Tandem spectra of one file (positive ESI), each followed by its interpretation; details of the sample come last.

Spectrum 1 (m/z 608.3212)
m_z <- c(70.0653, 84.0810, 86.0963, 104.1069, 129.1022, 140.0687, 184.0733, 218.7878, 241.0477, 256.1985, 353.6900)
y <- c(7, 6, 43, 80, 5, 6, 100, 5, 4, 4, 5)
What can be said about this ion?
Low-mass fragments fit 104.1069 C5H14NO+, 86.0963 C5H12N+, 84.0810 C5H10N+, 70.0653 C4H8N+. Observed at 3.9 min.

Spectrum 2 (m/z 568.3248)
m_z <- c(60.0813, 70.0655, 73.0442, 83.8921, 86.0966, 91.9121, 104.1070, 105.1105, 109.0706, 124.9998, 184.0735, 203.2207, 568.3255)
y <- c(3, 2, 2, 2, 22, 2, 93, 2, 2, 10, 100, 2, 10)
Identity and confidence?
A weak lead: PC 18:1;O2, C26H50NO10P, [M+H]+. Observed at 3.9 min.

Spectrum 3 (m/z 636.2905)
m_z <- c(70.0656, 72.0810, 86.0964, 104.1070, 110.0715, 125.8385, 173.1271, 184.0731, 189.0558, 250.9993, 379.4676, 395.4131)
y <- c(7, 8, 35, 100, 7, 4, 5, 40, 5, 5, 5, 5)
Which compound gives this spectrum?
Ion formula probably C30H48NNaO10P+. Class: Glycerophospholipids. Another ion of the same compound would help confirm this. Observed at 4.0 min.

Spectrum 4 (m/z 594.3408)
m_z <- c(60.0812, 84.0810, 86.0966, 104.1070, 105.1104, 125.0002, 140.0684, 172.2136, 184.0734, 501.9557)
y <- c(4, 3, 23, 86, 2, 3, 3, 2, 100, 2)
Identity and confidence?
Ion formula probably C28H53NO10P+. This scan alone may not settle the call. Observed at 4.0 min.

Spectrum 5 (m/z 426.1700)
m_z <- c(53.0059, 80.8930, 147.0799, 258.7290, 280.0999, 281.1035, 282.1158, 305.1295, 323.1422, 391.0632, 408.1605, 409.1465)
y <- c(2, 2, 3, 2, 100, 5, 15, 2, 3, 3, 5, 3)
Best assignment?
Ion formula probably C19H28N3O6S+. Observed at 4.0 min.
Ranked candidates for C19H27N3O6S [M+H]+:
NC(CCC(=O)NC(CSCCCc1ccccc1)C(=O)NCC(=O)O)C(=O)O 0.18
none of these 0.82

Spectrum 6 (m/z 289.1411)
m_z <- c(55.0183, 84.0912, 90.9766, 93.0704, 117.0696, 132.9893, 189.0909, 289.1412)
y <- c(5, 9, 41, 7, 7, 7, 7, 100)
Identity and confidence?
Ion formula probably C15H22NaO4+. This scan alone may not settle the call. Observed at 4.0 min.

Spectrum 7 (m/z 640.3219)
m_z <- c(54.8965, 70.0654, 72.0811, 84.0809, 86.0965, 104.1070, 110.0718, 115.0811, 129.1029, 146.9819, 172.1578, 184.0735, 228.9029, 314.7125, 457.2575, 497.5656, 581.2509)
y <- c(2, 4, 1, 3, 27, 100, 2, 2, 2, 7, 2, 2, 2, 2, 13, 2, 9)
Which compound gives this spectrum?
A weak lead: PC 22:4;O2, C30H52NO10P, [M+Na]+. This scan alone may not settle the call. Observed at 4.0 min.

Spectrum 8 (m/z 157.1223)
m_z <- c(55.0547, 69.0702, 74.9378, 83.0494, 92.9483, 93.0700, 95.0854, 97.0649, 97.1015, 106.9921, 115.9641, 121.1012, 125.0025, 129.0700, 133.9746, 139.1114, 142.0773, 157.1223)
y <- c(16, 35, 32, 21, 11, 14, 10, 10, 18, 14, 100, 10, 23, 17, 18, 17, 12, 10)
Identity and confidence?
Neutral losses: H2O to 139.1114, 2 H2O to 121.1012, C2H4O2 to 97.1015. Ion formula C9H17O2+; adduct and structure open. This scan alone may not settle the call. Some main peaks are unassigned, so the spectrum may be mixed. Observed at 4.0 min.

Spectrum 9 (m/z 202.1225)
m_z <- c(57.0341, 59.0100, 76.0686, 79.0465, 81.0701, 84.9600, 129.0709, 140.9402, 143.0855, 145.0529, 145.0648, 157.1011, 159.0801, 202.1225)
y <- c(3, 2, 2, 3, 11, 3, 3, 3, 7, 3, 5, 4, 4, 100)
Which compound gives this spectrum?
Neutral losses: CH3NO to 157.1011. Ion formula probably C13H16NO+. Observed at 4.1 min.
Ranked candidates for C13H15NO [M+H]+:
2,3,4,4a,5,10b-hexahydro-1H-phenanthridin-6-one, O=C1NC2CCCCC2c2ccccc21 0.10
none of these 0.90

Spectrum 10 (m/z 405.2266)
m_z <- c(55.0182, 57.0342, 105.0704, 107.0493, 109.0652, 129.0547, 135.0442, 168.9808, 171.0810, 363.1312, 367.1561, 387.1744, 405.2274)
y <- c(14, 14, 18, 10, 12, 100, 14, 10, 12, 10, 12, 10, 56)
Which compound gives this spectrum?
Ion formula probably C23H33O6+. Observed at 4.1 min.

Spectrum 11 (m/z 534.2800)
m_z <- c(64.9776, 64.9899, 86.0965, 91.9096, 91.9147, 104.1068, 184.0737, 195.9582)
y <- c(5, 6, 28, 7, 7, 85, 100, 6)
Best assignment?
Low-mass fragments fit 104.1068 C5H14NO+, 86.0965 C5H12N+. Observed at 4.1 min.

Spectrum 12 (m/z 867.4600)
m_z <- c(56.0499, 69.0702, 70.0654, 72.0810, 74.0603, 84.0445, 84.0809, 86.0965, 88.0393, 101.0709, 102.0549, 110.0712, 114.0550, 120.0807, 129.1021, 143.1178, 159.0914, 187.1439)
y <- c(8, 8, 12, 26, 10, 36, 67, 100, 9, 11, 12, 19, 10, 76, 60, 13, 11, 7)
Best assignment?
Low-mass fragments fit 143.1178 C7H15N2O+, 129.1021 C6H13N2O+, 120.0807 C8H10N+, 110.0712 C5H8N3+, 86.0965 C5H12N+, 84.0809 C5H10N+, 84.0445 C4H6NO+, 72.0810 C4H10N+. Observed at 4.1 min.

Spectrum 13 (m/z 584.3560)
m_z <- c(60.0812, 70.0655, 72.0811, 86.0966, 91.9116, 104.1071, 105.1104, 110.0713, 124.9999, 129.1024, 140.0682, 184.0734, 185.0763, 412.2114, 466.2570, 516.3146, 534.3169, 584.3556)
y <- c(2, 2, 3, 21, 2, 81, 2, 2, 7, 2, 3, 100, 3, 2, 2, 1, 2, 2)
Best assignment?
Low-mass fragments fit 104.1071 C5H14NO+, 86.0966 C5H12N+. Observed at 4.1 min.

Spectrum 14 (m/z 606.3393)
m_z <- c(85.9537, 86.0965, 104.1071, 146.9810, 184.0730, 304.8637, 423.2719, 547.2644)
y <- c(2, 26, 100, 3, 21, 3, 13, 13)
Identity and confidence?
Low-mass fragments fit 104.1071 C5H14NO+, 86.0965 C5H12N+. Formula candidates: C32H52N3O4S2+, score 0.24. Observed at 4.1 min.

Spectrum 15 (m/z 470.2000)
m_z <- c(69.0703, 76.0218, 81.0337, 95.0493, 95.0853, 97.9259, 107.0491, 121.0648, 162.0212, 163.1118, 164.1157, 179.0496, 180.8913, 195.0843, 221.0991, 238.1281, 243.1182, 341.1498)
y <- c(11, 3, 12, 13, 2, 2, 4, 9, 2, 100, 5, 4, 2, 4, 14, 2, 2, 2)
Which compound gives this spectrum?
Low-mass fragments fit 163.1118 C11H15O+, 121.0648 C8H9O+, 95.0493 C6H7O+, 81.0337 C5H5O+, 69.0703 C5H9+. Observed at 4.1 min.

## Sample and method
Sample origin: Mus musculus
Mass spectrometer: Q Exactive
Preparation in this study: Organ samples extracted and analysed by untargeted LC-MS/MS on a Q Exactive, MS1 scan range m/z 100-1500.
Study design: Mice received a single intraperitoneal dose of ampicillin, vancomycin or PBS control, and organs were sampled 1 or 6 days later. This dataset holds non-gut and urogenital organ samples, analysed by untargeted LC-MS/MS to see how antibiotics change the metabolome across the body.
Material: heart
Sex: female
Study: ABX 3D Mouse Plates 22-28
Keywords: 3DMouse
